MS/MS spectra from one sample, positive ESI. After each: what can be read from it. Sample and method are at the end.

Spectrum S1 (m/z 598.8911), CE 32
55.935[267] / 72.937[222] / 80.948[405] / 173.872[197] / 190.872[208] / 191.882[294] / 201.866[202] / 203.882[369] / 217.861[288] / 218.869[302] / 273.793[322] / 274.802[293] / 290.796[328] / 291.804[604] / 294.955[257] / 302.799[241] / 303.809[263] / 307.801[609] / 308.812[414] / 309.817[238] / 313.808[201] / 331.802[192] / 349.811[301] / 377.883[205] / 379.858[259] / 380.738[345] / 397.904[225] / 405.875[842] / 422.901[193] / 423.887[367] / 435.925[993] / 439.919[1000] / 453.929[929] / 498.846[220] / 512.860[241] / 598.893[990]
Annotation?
Likely inorganic or metal-containing ion. Elutes at 14.8 min.

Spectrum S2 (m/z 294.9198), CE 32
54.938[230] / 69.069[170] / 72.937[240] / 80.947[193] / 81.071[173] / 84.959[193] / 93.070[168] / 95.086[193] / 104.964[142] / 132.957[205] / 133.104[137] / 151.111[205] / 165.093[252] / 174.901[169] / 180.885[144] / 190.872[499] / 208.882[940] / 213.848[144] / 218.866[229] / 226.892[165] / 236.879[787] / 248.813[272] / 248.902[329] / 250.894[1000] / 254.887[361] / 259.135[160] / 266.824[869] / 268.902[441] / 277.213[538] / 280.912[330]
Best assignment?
Likely inorganic or metal-containing ion. The spectrum may be mixed. Elutes at 14.8 min.

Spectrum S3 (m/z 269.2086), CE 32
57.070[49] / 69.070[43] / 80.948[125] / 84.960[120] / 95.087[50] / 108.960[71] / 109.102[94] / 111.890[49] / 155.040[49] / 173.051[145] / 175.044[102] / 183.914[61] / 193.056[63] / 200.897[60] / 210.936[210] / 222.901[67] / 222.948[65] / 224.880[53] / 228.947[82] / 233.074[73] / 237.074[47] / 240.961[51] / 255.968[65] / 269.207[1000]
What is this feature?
Low-mass fragments fit 69.070 C5H9+, 57.070 C4H9+. No confident formula. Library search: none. Elutes at 14.8 min.

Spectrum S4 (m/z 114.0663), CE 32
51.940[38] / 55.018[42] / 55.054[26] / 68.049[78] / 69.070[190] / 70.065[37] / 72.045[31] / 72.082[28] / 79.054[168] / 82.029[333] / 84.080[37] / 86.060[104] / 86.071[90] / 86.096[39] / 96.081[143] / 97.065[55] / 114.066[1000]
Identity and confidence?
Composition C4H8N3O+; not identified further. The spectrum may be mixed. Elutes at 14.8 min.

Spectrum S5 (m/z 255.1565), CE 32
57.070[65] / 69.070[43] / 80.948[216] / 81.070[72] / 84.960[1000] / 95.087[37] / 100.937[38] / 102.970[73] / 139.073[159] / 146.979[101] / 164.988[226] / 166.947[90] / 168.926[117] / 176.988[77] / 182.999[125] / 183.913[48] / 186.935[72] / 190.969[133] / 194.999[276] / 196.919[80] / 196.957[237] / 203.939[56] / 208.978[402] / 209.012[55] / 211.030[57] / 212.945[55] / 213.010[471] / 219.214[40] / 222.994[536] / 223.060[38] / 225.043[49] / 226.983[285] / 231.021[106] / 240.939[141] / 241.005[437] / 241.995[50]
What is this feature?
Low-mass fragments fit 57.070 C4H9+. No confident formula. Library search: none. The spectrum may be mixed. Elutes at 14.9 min.

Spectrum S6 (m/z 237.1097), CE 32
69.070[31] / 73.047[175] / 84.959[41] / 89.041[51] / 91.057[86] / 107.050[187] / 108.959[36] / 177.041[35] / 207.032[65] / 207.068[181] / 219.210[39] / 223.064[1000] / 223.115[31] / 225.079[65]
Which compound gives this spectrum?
Likely siloxane background ion. The spectrum may be mixed. Elutes at 14.8 min.

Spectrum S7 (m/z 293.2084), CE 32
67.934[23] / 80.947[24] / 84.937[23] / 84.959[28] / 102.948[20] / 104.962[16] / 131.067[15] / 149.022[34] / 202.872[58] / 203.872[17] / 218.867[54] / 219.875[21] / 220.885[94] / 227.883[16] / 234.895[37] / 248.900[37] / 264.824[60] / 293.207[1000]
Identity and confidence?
Likely inorganic or metal-containing ion. Elutes at 14.8 min.

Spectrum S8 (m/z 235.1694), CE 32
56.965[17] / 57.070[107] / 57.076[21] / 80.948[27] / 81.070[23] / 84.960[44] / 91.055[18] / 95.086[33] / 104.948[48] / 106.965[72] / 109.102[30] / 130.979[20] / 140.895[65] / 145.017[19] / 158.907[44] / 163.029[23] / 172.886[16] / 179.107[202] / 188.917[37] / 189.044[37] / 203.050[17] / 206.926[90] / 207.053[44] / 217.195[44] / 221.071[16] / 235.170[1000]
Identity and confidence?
Composition C15H23O2+; not identified further. The spectrum may be mixed. Elutes at 14.8 min.

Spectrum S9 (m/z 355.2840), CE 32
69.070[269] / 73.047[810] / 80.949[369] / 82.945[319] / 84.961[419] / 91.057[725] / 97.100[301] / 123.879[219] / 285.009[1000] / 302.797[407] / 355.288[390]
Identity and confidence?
Likely siloxane background ion. Elutes at 14.8 min.

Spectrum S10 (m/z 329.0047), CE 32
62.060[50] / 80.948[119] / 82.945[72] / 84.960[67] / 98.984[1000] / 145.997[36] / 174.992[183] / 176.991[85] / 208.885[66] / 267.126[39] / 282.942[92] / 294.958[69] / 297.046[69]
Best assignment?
Likely inorganic or metal-containing ion. Elutes at 14.9 min.

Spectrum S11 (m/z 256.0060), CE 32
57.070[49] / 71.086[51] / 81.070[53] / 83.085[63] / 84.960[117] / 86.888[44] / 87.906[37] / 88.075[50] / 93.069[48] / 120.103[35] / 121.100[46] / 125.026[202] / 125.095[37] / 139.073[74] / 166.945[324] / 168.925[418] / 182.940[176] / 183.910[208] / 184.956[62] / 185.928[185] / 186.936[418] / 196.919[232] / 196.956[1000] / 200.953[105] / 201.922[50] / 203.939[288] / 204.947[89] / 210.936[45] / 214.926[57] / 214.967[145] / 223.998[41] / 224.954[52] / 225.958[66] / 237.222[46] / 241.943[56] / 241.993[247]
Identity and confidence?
Likely inorganic or metal-containing ion. Elutes at 14.9 min.

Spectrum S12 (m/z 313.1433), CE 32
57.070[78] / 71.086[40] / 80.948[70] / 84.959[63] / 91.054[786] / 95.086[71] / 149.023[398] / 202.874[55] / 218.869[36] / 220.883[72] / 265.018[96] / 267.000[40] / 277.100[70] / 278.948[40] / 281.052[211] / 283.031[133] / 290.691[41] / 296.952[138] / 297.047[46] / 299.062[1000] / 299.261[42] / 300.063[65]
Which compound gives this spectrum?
Low-mass fragments fit 95.086 C7H11+, 91.054 C7H7+, 57.070 C4H9+. Often a marker: 91.054 (benzyl or tropylium); isomers are possible. No confident formula. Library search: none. The spectrum may be mixed. Elutes at 14.8 min.

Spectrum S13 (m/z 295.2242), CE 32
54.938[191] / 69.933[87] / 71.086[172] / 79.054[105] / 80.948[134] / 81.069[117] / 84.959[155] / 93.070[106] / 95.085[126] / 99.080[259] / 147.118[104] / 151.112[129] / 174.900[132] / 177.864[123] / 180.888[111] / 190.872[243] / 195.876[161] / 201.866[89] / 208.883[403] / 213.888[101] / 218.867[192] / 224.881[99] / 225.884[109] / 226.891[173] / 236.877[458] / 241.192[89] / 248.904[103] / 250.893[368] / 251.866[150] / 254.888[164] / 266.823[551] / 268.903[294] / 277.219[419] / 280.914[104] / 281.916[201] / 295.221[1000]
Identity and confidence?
Low-mass fragments fit 99.080 C6H11O+, 93.070 C7H9+, 81.069 C6H9+, 79.054 C6H7+, 71.086 C5H11+. No confident formula. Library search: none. The spectrum may be mixed. Elutes at 14.8 min.

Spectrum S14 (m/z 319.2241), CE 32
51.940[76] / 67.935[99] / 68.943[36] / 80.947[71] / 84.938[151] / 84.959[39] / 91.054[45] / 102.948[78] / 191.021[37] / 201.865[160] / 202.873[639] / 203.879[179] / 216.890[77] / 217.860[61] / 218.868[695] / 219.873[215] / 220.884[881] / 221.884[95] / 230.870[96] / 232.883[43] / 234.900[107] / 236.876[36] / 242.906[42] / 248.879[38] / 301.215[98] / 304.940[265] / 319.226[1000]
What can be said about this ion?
Ion formula probably C18H32NaO3+. Another ion of the same compound would help confirm this. Some main peaks are unassigned, so the spectrum may be mixed. The spectrum may be mixed. Elutes at 14.8 min.

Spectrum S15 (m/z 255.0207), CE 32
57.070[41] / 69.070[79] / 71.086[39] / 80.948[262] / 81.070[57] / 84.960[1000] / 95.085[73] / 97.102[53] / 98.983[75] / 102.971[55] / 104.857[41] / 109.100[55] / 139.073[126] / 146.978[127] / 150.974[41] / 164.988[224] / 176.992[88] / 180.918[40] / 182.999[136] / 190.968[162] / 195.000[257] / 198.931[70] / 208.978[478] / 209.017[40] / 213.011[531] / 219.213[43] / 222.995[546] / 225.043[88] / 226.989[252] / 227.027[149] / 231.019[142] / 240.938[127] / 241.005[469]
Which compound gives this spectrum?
Reads as calcium adduct ion (CaC6H15O6S+). The spectrum may be mixed. Elutes at 14.9 min.

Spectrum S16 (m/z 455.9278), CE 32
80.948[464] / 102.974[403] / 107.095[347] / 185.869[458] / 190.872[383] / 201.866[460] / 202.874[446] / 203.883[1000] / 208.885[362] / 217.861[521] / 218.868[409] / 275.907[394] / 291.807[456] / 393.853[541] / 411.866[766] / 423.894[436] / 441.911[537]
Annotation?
Likely inorganic or metal-containing ion. Elutes at 14.8 min.

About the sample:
Sample origin: Homo sapiens
Mass spectrometer: Thermo Q Exactive HF-X Orbitrap
This injection: clinical group: normal semen quality; material: seminal plasma; birth outcome: Not-live birth; chromatography: Reversed phase; Acquity UPLC HSS T3 C18 (100 x 2.1mm, 1.8um); seminal quality: NSQ
Title: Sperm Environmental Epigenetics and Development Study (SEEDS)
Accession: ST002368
